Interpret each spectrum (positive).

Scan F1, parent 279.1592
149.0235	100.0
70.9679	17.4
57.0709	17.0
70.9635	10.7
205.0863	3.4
[M+H]+ of C16H22O4; a weak lead is Dibutyl phthalate, CCCCOC(=O)c1ccccc1C(=O)OCCCC or something close to it. Class: Benzene and substituted derivatives. Confidence 0.53. It comes off at 22.8 min.
Peak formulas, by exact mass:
- m/z 57.0709 C4H9+
- m/z 149.0235 C8H5O3+
Candidates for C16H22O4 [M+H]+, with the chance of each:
- Dibutyl phthalate, CCCCOC(=O)c1ccccc1C(=O)OCCCC (0.53)
- Butyl isobutyl phthalate, CCCCOC(=O)c1ccccc1C(=O)OCC(C)C (0.15)
- Octyl hydrogen phthalate, CCCCCCCCOC(=O)c1ccccc1C(=O)O (0.05)
- Diisobutyl phthalate, CC(C)COC(=O)c1ccccc1C(=O)OCC(C)C (0.05)
- none of these (0.22)

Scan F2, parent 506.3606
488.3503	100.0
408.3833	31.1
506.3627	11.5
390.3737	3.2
Ion C26H53NO6P+, likely [M+H]+ of C26H52NO6P; structure open. Class: Sphingolipids. Confidence 0.84. It comes off at 22.8 min.
Peak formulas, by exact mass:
- m/z 408.3833 C26H50NO2+ (H3PO4 lost)
- m/z 488.3503 C26H51NO5P+ (H2O lost)
- m/z 506.3627 precursor

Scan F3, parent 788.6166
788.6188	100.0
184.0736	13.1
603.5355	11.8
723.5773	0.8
Ion C44H87NO8P+, likely [M+H]+ of C44H86NO8P; structure open. Class: Glycerophospholipids. Confidence 0.82. It comes off at 22.5 min.
Peak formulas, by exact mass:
- m/z 184.0736 C5H15NO4P+
- m/z 603.5355 C39H71O4+
- m/z 788.6188 precursor

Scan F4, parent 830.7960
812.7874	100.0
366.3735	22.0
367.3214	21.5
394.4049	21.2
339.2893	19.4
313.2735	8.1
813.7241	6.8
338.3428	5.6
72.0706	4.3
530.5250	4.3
Ion C54H104NO4+, likely [M+H]+ of C54H103NO4; structure open. This scan alone may not settle the call. Confidence 0.77. It comes off at 22.4 min.
Peak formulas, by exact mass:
- m/z 313.2735 C19H37O3+
- m/z 338.3428 C22H44NO+
- m/z 339.2893 C21H39O3+
- m/z 366.3735 C24H48NO+
- m/z 367.3214 C23H43O3+
- m/z 394.4049 C26H52NO+
- m/z 812.7874 C54H102NO3+ (H2O lost)

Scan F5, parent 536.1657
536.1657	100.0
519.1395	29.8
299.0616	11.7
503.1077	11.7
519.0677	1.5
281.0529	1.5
Reads as siloxane background ion. This scan alone may not settle the call. Confidence 0.93. It comes off at 22.8 min.

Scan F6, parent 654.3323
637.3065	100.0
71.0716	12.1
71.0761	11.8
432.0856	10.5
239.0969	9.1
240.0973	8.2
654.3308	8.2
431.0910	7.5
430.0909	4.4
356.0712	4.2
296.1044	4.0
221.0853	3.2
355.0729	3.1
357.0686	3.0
[M+NH4]+ of C33H50O8P2; best candidate, uncertain: CC(C)(C)c1ccc(OP2(=O)OCC3(CO2)COP(=O)(Oc2ccc(C(C)(C)C)cc2C(C)(C)C)OC3)c(C(C)(C)C)c1. This scan alone may not settle the call. Confidence 0.60. It comes off at 22.8 min.
Peak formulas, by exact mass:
- m/z 637.3065 C33H51O8P2+ (NH3 lost)
- m/z 654.3308 precursor
Candidates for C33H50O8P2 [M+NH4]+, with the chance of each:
- CC(C)(C)c1ccc(OP2(=O)OCC3(CO2)COP(=O)(Oc2ccc(C(C)(C)C)cc2C(C)(C)C)OC3)c(C(C)(C)C)c1 (0.60)
- none of these (0.40)

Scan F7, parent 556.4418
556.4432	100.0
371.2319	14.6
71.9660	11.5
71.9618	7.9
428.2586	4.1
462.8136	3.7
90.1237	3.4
Tentative composition C28H62NO9+. It comes off at 23.0 min.

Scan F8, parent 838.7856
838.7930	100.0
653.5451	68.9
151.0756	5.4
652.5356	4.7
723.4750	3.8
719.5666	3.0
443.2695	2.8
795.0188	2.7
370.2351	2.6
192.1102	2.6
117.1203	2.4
Tentative composition C52H104NO6+. It comes off at 23.0 min.

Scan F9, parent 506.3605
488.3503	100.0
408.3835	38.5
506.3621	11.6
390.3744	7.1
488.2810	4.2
Ion C26H53NO6P+, likely [M+H]+ of C26H52NO6P; structure open. Class: Sphingolipids. Confidence 0.84. It comes off at 23.2 min.
Peak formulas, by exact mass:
- m/z 408.3835 C26H50NO2+ (H3PO4 lost)
- m/z 488.3503 C26H51NO5P+ (H2O lost)
- m/z 506.3621 precursor

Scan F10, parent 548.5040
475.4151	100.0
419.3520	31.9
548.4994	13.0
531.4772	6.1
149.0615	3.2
[M+NH4]+ of C35H62O3; probably Irganox 1076, CCCCCCCCCCCCCCCCCCOC(=O)CCc1cc(C(C)(C)C)c(O)c(C(C)(C)C)c1 or a near isomer. Class: Fatty Acyls. Confidence 0.75. It comes off at 22.5 min.
Peak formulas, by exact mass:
- m/z 419.3520 C27H47O3+
- m/z 475.4151 C31H55O3+ (C4H11N lost)
- m/z 531.4772 C35H63O3+ (NH3 lost)
- m/z 548.4994 precursor
Candidates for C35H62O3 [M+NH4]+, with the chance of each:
- Irganox 1076, CCCCCCCCCCCCCCCCCCOC(=O)CCc1cc(C(C)(C)C)c(O)c(C(C)(C)C)c1 (0.75)
- octadecyl 3-(2,3-ditert-butyl-4-hydroxyphenyl)propanoate, CCCCCCCCCCCCCCCCCCOC(=O)CCc1ccc(O)c(C(C)(C)C)c1C(C)(C)C (0.03)
- none of these (0.22)

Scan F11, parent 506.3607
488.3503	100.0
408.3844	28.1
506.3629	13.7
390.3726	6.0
Ion C26H53NO6P+, likely [M+H]+ of C26H52NO6P; structure open. Class: Sphingolipids. Confidence 0.84. It comes off at 22.5 min.
Peak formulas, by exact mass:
- m/z 408.3844 C26H50NO2+ (H3PO4 lost)
- m/z 488.3503 C26H51NO5P+ (H2O lost)
- m/z 506.3629 precursor

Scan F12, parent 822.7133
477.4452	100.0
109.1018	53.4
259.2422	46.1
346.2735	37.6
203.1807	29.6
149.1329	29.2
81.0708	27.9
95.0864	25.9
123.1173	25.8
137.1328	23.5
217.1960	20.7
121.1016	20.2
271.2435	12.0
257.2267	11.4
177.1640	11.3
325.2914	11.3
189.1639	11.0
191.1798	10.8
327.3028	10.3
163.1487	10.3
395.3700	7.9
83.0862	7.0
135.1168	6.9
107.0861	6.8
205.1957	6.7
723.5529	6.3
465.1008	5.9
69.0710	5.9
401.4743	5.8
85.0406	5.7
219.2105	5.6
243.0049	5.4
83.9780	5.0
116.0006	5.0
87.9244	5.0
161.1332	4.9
By mass alone: 163.1487 C12H19+, 149.1329 C11H17+, 137.1328 C10H17+, 123.1173 C9H15+, 121.1016 C9H13+, 109.1018 C8H13+, 107.0861 C8H11+, 95.0864 C7H11+, 85.0406 C3H5N2O+, 83.0862 C6H11+, 81.0708 C6H9+, 69.0710 C5H9+. It comes off at 22.5 min.

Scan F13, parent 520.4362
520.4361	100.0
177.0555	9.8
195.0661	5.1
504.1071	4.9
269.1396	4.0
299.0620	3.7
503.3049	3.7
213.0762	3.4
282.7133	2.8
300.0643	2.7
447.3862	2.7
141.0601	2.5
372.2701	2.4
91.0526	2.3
Ion C32H58NO4+, likely [M+NH4]+ of C32H54O4; structure open. It comes off at 22.5 min.

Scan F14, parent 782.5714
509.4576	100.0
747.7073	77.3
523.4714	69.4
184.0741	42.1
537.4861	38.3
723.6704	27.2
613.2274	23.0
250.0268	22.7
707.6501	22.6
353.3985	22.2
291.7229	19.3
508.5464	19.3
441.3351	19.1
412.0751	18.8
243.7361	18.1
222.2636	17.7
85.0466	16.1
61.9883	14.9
Probably PC 36:4, C44H80NO8P, as [M+H]+. Confidence 0.83. It comes off at 22.8 min.
Peak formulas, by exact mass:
- m/z 184.0741 C5H15NO4P+
- m/z 508.5464 C34H70NO+
- m/z 509.4576 C32H61O4+
- m/z 523.4714 C33H63O4+
- m/z 537.4861 C34H65O4+

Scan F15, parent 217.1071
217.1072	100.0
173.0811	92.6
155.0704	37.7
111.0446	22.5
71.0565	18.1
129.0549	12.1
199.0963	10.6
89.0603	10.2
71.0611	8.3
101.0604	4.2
Composition C10H17O5+; not identified further. This scan alone may not settle the call. Confidence 0.95. It comes off at 22.8 min.
Peak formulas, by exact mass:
- m/z 89.0603 C4H9O2+
- m/z 101.0604 C5H9O2+
- m/z 111.0446 C6H7O2+
- m/z 129.0549 C6H9O3+ (C4H8O2 lost)
- m/z 155.0704 C8H11O3+ (C2H6O2 lost)
- m/z 173.0811 C8H13O4+ (C2H4O lost)
- m/z 199.0963 C10H15O4+ (H2O lost)
- m/z 217.1072 precursor

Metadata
Organism: Mus musculus
Acquired on: Q Exactive
Preparation in this study: Mouse whole brain chloroform lipid extract diluted 3x; reverse phase LC, Q Exactive, positive electrospray, MS/MS with inclusion list at several collision energies.
Run details: extract: chloroform lipid extract, 3x diluted; material: whole brain; genotype: wild type
Data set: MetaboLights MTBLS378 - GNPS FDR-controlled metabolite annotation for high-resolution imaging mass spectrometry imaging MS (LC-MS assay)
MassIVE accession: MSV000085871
